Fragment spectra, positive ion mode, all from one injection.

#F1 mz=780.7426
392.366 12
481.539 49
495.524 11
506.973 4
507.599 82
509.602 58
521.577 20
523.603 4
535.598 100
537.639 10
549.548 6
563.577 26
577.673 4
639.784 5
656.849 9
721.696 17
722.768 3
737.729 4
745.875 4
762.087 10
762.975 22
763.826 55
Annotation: Tentative composition C49H98NO5+. Observed at 71.0 min.

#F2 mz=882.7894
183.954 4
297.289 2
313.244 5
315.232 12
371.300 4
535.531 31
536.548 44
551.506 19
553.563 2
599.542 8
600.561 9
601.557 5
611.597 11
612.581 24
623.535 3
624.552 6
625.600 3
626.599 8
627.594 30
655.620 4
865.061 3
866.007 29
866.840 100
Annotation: Tentative composition C57H104NO5+. A better scan would help confirm this. Observed at 71.0 min.

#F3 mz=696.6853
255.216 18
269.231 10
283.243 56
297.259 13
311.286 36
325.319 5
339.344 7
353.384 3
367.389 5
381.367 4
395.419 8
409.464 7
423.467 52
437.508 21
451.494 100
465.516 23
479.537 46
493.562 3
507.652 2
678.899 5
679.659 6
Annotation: Tentative composition C44H90NO4+. Observed at 71.0 min.

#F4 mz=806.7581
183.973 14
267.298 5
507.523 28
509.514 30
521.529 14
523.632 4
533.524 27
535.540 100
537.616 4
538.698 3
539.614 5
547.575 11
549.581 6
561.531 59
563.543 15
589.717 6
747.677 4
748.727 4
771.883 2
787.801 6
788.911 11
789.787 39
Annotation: Tentative composition C51H100NO5+. Observed at 71.1 min.

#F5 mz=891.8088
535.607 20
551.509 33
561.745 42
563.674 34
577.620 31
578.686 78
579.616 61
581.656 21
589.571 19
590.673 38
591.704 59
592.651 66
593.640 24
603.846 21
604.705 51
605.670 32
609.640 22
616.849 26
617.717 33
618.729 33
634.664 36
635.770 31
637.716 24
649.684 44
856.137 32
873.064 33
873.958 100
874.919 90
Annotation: Tentative composition C55H107N2O6+. Another ion of the same compound would help confirm this. Observed at 71.2 min.

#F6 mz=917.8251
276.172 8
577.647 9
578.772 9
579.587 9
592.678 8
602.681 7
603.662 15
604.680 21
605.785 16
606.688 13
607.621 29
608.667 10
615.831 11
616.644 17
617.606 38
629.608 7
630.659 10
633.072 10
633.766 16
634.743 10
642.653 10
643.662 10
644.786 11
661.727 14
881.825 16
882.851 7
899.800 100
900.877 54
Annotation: Tentative composition C57H109N2O6+. A better scan would help confirm this. Observed at 71.2 min.

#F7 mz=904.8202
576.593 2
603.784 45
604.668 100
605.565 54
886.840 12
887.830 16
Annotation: Tentative composition C57H108NO6+. What was isolated is the M+2 isotope of that ion. Observed at 71.2 min.

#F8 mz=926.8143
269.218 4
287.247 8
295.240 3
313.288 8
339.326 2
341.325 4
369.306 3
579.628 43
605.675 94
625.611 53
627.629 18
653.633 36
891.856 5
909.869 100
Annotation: Tentative composition C59H108NO6+. Observed at 71.2 min.

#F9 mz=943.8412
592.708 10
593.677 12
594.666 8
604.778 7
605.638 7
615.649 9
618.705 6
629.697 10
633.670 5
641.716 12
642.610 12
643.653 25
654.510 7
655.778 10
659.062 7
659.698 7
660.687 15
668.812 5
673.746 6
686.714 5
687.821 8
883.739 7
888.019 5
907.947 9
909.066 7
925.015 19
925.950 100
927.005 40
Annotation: Tentative composition C59H111N2O6+. Another ion of the same compound would help confirm this. Observed at 71.3 min.

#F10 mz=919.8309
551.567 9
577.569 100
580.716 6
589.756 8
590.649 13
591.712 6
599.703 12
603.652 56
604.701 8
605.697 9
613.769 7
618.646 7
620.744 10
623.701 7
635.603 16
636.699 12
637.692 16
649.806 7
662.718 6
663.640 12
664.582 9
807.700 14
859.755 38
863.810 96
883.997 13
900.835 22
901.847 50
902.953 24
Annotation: Tentative composition C57H109N2O6+. What was isolated is the M+2 isotope of that ion. Observed at 71.3 min.

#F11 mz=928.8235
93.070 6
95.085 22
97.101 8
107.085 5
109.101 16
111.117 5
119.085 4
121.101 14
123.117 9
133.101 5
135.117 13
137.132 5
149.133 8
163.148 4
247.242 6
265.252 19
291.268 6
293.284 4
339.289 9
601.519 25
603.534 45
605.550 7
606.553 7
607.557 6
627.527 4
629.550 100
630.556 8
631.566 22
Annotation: Tentative composition C59H108NO6+. Observed at 71.3 min.

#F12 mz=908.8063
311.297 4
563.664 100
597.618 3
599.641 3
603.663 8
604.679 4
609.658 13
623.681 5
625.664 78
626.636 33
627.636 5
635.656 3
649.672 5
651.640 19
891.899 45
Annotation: Tentative composition C59H106NO5+. Another ion of the same compound would help confirm this. Observed at 71.4 min.

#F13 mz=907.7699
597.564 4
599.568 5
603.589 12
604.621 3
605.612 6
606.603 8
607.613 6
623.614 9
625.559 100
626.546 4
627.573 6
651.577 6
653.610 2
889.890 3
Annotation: The ion is C57H104NaO6+. A better scan would help confirm this. Observed at 71.4 min.

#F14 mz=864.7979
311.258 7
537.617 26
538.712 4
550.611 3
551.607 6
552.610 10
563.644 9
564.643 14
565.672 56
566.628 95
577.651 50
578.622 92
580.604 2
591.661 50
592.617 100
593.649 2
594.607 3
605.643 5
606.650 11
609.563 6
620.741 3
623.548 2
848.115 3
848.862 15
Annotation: Tentative composition C54H106NO6+. Observed at 71.4 min.

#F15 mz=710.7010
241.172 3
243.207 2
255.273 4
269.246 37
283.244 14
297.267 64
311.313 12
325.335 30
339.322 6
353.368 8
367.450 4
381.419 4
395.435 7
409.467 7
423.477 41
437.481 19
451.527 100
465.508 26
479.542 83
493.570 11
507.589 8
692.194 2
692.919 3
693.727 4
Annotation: Tentative composition C45H92NO4+. Observed at 71.4 min.

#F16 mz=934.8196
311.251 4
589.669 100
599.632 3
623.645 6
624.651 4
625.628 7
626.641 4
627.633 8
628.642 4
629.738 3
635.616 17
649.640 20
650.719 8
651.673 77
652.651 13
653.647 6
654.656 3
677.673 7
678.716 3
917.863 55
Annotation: Tentative composition C61H108NO5+. A better scan would help confirm this. Observed at 71.5 min.

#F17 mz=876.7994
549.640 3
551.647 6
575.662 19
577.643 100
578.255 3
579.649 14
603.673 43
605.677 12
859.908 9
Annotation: The ion is C55H106NO6+. A better scan would help confirm this. Much of the strong signal is not assigned to this ion. Observed at 71.5 min.

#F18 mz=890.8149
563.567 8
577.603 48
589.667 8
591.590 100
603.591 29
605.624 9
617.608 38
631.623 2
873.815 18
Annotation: Tentative composition C56H108NO6+. Observed at 71.5 min.

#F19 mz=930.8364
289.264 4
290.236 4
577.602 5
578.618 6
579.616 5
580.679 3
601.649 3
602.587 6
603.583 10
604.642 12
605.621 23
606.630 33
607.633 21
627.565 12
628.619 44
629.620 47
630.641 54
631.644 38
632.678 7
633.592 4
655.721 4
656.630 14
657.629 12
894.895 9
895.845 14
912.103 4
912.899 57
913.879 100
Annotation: Tentative composition C59H110NO6+. What was isolated is the M+2 isotope of that ion. Observed at 71.5 min.

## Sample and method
Organism: Homo sapiens
Mass spectrometer: LTQ Orbitrap Velos
Study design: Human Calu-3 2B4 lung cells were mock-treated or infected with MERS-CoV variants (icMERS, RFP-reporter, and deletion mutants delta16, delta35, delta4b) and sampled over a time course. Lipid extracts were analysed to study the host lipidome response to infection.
Treatment: mock infection
Method: lipidomics, positive mode
Time: 24 hours
Material: Calu-3 2B4 cells
Dataset: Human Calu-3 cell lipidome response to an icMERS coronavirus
